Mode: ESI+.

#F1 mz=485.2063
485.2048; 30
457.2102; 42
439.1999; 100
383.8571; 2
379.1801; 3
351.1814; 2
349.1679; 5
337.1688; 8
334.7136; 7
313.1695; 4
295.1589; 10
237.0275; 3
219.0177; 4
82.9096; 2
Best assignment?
Neutral losses: CO to 457.2102, CH2O2 to 439.1999. Formula candidates: C21H33N4O7S+ (score 0.12, explains 80%). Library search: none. Eluted at 394 s.

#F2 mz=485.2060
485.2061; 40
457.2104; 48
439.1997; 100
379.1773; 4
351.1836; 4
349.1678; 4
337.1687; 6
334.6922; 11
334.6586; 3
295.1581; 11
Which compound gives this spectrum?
Neutral losses: CO to 457.2104, CH2O2 to 439.1997. Formula candidates: C21H33N4O7S+ (score 0.14, explains 85%). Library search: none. Eluted at 395 s.

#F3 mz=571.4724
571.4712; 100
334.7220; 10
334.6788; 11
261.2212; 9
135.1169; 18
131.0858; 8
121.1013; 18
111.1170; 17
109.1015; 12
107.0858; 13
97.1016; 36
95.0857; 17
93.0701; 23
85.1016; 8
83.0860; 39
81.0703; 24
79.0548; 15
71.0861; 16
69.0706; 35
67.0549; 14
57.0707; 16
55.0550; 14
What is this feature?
Ion formula probably C37H63O4+. Eluted at 396 s.
Peaks:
  55.0550 C4H7+
  57.0707 C4H9+
  67.0549 C5H7+
  69.0706 C5H9+
  71.0861 C5H11+
  79.0548 C6H7+
  81.0703 C6H9+
  83.0860 C6H11+
  85.1016 C6H13+
  93.0701 C7H9+
  95.0857 C7H11+
  97.1016 C7H13+
  107.0858 C8H11+
  109.1015 C8H13+
  111.1170 C8H15+
  121.1013 C9H13+
  131.0858 C10H11+
  135.1169 C10H15+
  261.2212 C18H29O+
  571.4712 C37H63O4+ (precursor)

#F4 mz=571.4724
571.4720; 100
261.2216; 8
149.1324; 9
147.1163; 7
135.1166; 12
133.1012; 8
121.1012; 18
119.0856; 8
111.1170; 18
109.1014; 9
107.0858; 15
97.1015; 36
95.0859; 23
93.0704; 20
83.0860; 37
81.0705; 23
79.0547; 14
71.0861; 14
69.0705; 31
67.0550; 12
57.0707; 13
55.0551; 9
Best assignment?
Ion formula probably C37H63O4+. Eluted at 397 s.
Peaks:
  55.0551 C4H7+
  57.0707 C4H9+
  67.0550 C5H7+
  69.0705 C5H9+
  71.0861 C5H11+
  79.0547 C6H7+
  81.0705 C6H9+
  83.0860 C6H11+
  93.0704 C7H9+
  95.0859 C7H11+
  97.1015 C7H13+
  107.0858 C8H11+
  109.1014 C8H13+
  111.1170 C8H15+
  119.0856 C9H11+
  121.1012 C9H13+
  133.1012 C10H13+
  135.1166 C10H15+
  147.1163 C11H15+
  149.1324 C11H17+
  261.2216 C18H29O+
  571.4720 C37H63O4+ (precursor)

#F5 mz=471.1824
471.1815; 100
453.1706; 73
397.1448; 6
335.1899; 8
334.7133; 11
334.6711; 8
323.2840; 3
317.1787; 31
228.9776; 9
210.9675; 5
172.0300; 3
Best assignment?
Ion formula probably C29H27O6+. May be an in-source fragment. Eluted at 396 s.
Peaks:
  397.1448 C26H21O4+ (C3H6O2 lost)
  453.1706 C29H25O5+ (H2O lost)
  471.1815 C29H27O6+ (precursor)

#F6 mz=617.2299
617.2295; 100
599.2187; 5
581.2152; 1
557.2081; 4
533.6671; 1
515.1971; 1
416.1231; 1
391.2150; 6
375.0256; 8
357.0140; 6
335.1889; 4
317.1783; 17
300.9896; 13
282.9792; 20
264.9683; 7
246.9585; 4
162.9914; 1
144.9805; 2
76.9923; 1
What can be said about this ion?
Neutral losses: H2O to 599.2187, C2H4O2 to 557.2081. No confident formula. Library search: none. Eluted at 402 s.

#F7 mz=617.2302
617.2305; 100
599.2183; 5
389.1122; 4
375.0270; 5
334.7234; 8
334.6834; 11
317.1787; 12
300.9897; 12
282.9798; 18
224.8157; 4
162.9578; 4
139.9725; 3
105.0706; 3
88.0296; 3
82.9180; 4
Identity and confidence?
Neutral losses: H2O to 599.2183. Small ions: 105.0706 C8H9+. Formula candidates: C32H38N2NaO7S+ (score 0.34, explains 66%). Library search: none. Eluted at 399 s.

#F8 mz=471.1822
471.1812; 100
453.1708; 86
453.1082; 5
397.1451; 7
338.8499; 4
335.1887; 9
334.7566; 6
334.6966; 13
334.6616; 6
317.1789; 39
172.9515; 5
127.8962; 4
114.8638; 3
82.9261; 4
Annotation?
Ion formula probably C29H27O6+. May be an in-source fragment. Eluted at 397 s.
Peaks:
  397.1451 C26H21O4+ (C3H6O2 lost)
  453.1708 C29H25O5+ (H2O lost)
  471.1812 C29H27O6+ (precursor)

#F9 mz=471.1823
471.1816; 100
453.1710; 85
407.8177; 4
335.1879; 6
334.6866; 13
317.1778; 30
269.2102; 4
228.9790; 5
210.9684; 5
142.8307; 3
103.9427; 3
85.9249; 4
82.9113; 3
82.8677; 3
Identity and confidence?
Ion formula probably C29H27O6+. May be an in-source fragment. Eluted at 395 s.
Peaks:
  453.1710 C29H25O5+ (H2O lost)
  471.1816 C29H27O6+ (precursor)

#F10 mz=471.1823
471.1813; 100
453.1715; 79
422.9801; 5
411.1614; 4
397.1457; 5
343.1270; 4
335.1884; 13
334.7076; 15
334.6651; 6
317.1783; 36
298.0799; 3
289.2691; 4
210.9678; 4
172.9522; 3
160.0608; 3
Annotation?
Ion formula probably C29H27O6+. May be an in-source fragment. Eluted at 394 s.
Peaks:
  397.1457 C26H21O4+ (C3H6O2 lost)
  411.1614 C27H23O4+ (C2H4O2 lost)
  453.1715 C29H25O5+ (H2O lost)
  471.1813 C29H27O6+ (precursor)

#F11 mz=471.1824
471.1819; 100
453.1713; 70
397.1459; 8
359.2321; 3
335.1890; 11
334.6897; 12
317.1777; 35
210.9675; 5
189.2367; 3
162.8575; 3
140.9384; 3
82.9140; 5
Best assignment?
Ion formula probably C29H27O6+. May be an in-source fragment. Eluted at 395 s.
Peaks:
  397.1459 C26H21O4+ (C3H6O2 lost)
  453.1713 C29H25O5+ (H2O lost)
  471.1819 C29H27O6+ (precursor)

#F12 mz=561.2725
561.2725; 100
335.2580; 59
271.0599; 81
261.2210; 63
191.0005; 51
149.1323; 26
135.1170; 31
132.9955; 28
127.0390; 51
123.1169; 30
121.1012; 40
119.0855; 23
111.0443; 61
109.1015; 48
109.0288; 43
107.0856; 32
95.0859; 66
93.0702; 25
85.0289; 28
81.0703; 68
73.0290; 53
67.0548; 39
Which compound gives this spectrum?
Ion formula probably C27H45O10S+. Eluted at 401 s.
Peaks:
  67.0548 C5H7+
  73.0290 C3H5O2+
  81.0703 C6H9+
  85.0289 C4H5O2+
  93.0702 C7H9+
  95.0859 C7H11+
  107.0856 C8H11+
  109.0288 C6H5O2+
  109.1015 C8H13+
  111.0443 C6H7O2+
  119.0855 C9H11+
  121.1012 C9H13+
  123.1169 C9H15+
  127.0390 C6H7O3+
  132.9955 C4H5O3S+
  135.1170 C10H15+
  149.1323 C11H17+
  191.0005 C6H7O5S+
  261.2210 C18H29O+
  271.0599 C15H11O5+
  335.2580 C21H35O3+
  561.2725 C27H45O10S+ (precursor)

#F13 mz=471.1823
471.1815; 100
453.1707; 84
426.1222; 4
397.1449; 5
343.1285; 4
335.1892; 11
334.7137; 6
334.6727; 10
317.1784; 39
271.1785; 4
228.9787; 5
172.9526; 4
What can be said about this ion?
Ion formula probably C29H27O6+. May be an in-source fragment. Eluted at 397 s.
Peaks:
  397.1449 C26H21O4+ (C3H6O2 lost)
  453.1707 C29H25O5+ (H2O lost)
  471.1815 C29H27O6+ (precursor)

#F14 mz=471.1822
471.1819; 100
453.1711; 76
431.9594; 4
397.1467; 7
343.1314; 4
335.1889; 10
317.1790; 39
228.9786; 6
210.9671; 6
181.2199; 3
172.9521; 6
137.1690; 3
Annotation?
Ion formula probably C29H27O6+. May be an in-source fragment. Eluted at 398 s.
Peaks:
  453.1711 C29H25O5+ (H2O lost)
  471.1819 C29H27O6+ (precursor)

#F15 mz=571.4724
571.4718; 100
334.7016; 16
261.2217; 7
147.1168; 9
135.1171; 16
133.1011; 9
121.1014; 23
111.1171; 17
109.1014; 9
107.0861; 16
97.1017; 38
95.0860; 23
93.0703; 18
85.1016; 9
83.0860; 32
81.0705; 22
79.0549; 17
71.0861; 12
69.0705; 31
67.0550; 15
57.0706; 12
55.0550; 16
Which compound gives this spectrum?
Ion formula probably C37H63O4+. Eluted at 396 s.
Peaks:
  55.0550 C4H7+
  57.0706 C4H9+
  67.0550 C5H7+
  69.0705 C5H9+
  71.0861 C5H11+
  79.0549 C6H7+
  81.0705 C6H9+
  83.0860 C6H11+
  85.1016 C6H13+
  93.0703 C7H9+
  95.0860 C7H11+
  97.1017 C7H13+
  107.0861 C8H11+
  109.1014 C8H13+
  111.1171 C8H15+
  121.1014 C9H13+
  133.1011 C10H13+
  135.1171 C10H15+
  147.1168 C11H15+
  261.2217 C18H29O+
  571.4718 C37H63O4+ (precursor)

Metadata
Organism or sample type: Matricaria chamomilla var. recutita
MS platform: Orbitrap Fusion
Study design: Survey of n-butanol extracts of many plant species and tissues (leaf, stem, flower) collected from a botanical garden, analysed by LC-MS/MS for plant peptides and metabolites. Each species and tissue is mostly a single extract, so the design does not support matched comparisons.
Setting: botanical garden, adult live plants
Material: flower
Project: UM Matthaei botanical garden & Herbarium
Keywords: Plant peptides
